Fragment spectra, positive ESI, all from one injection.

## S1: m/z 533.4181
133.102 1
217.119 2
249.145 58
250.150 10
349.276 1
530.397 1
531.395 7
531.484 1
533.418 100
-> Tentative composition C31H58NaO5+. Retention time: 569 s.

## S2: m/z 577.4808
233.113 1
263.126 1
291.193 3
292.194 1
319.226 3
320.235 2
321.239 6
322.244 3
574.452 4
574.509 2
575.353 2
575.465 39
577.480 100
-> The ion is C34H66NaO5+. Another ion of the same compound would help confirm this. Retention time: 569 s.

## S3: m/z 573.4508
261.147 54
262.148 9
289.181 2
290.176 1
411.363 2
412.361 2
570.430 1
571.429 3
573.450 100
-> Tentative composition C36H61O5+. This scan alone may not settle the call. Retention time: 560 s.

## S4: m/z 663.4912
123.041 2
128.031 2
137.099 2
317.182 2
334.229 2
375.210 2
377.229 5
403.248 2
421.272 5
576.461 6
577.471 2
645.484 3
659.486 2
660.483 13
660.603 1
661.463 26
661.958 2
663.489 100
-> Tentative composition C36H68N2NaO7+. This scan alone may not settle the call. Retention time: 552 s.

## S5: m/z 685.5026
399.215 4 C22H32NaO5+
401.230 100 C22H34NaO5+
402.233 27
403.244 4
681.560 3
682.557 4
683.488 12
685.503 93 precursor
-> Tentative composition C40H70NaO7+. Retention time: 569 s.

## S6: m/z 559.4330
261.144 3
273.151 4
275.161 84 C15H24NaO3+
276.163 15
515.342 2
556.408 4
556.460 3
557.420 21
559.431 100 precursor
-> Tentative composition C33H60NaO5+. Retention time: 553 s.

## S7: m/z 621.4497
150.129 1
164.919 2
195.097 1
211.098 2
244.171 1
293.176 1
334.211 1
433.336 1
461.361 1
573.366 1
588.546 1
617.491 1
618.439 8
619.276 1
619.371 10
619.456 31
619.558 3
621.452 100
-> Tentative composition C38H62NaO5+. Another ion of the same compound would help confirm this. Retention time: 551 s.

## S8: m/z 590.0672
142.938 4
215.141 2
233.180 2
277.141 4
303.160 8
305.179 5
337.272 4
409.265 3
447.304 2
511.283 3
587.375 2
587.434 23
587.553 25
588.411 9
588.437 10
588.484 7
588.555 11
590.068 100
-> Likely inorganic or metal-containing ion. This scan alone may not settle the call. Retention time: 548 s.

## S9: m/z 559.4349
123.095 1
186.129 2
226.160 1
261.099 2
261.145 27 C14H22NaO3+
262.151 7
275.161 28 C15H24NaO3+
276.166 3
299.168 1
300.160 2
411.362 8
517.345 1
542.487 2
556.405 8
556.468 2
557.415 12
557.477 5
559.434 100 precursor
-> Tentative composition C33H60NaO5+. This scan alone may not settle the call. Retention time: 547 s.

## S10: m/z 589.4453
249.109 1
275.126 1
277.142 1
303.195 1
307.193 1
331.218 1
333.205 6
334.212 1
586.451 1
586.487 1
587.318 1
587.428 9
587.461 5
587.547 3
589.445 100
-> Tentative composition C36H61O6+. Retention time: 567 s.

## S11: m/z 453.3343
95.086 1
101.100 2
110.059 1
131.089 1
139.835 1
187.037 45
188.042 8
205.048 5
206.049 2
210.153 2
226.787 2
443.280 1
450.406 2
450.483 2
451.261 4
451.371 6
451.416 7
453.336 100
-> Tentative composition C30H45O3+. This scan alone may not settle the call. Retention time: 554 s.

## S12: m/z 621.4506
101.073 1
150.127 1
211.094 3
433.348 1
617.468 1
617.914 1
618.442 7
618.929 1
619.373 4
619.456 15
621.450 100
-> Tentative composition C38H62NaO5+. Another ion of the same compound would help confirm this. Retention time: 549 s.

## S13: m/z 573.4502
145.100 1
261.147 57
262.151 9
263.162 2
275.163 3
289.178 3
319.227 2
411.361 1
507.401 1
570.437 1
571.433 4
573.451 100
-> Tentative composition C36H61O5+. This scan alone may not settle the call. Retention time: 562 s.

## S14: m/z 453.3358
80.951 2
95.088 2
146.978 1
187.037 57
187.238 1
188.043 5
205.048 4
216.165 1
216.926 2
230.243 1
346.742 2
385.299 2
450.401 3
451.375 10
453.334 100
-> Tentative composition C30H45O3+. This scan alone may not settle the call. Retention time: 553 s.

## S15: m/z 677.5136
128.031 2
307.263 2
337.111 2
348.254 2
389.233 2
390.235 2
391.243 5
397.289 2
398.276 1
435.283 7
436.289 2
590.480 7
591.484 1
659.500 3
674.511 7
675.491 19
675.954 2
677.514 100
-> Tentative composition C42H70NaO5+. Another ion of the same compound would help confirm this. Retention time: 562 s.

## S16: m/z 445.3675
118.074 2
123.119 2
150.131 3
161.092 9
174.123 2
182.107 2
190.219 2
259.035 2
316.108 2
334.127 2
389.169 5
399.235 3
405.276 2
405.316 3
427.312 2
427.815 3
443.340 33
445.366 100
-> Tentative composition C29H49O3+. This scan alone may not settle the call. Retention time: 556 s.

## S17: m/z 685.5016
399.215 3
401.230 100 C22H34NaO5+
402.233 25
403.236 5
681.553 2
682.553 3
683.484 10
683.536 5
685.502 90 precursor
-> Tentative composition C40H70NaO7+. Retention time: 568 s.

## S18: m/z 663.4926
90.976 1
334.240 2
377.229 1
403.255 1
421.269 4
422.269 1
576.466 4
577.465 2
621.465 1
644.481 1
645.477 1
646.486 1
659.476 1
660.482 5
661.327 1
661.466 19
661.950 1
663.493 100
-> Tentative composition C36H68N2NaO7+. This scan alone may not settle the call. Retention time: 551 s.

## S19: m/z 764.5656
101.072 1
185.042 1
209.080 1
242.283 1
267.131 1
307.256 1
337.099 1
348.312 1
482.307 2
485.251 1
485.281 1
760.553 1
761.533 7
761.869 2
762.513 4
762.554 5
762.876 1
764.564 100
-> Tentative composition C42H79NNaO9+. Another ion of the same compound would help confirm this. Retention time: 546 s.

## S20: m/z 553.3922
142.940 13 C2NaO4S+
251.013 1
262.255 2
263.196 1
280.263 1
299.164 3
313.181 22 C15H30NaO3S+
314.188 7
315.176 2
411.365 1 C26H51OS+
511.279 5
534.484 2
550.415 5
550.630 7
551.368 2
551.430 6
551.634 5
553.392 100 precursor
-> [M+Na]+ of C30H58O5S; a weak lead is CCCCCCCCCCCCOC(=O)CCSCCC(=O)OCCCCCCC(O)CCCCC or something close to it. Another ion of the same compound would help confirm this. Retention time: 548 s.

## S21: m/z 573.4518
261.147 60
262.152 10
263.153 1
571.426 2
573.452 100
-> Tentative composition C36H61O5+. This scan alone may not settle the call. Retention time: 561 s.

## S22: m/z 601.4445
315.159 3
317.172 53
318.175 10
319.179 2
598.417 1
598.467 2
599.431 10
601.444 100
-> Tentative composition C37H61O6+. This scan alone may not settle the call. Retention time: 545 s.

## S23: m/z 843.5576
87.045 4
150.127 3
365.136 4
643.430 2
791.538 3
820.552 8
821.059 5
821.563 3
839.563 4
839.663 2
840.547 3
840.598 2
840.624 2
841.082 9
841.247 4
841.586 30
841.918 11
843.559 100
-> Small ions: 150.127 C10H16N+, 87.045 C4H7O2+. No formula scored well. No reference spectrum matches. Retention time: 549 s.

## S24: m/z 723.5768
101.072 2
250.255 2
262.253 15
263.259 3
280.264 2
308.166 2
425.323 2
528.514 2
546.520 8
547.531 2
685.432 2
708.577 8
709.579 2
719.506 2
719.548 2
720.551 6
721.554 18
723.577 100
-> No formula scored well. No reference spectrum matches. Retention time: 555 s.

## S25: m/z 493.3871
269.138 2
381.262 13 C20H38NaO5+
382.264 3
383.273 1
490.428 1
491.430 1
493.387 100 precursor
-> Likely formula C28H54O5 ([M+Na]+, ion C28H54NaO5+). Retention time: 568 s.
Candidates for C28H54O5 [M+Na]+, with the chance of each: 2-ethylhexyl 6-[6-(2-ethylhexoxy)-6-oxohexoxy]hexanoate, CCCCC(CC)COC(=O)CCCCCOCCCCCC(=O)OCC(CC)CCCC (21%) | CCCCC(CC)COC(=O)CC(OCC(CC)CCCC)C(=O)OCC(CC)CCCC (in silico) (3%) | something else (76%)

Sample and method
Source: Homo sapiens
Instrument: maXis
Study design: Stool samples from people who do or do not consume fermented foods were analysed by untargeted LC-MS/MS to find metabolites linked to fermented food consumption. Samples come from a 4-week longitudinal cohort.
This injection: material: feces
Data set: Danone fermentation study
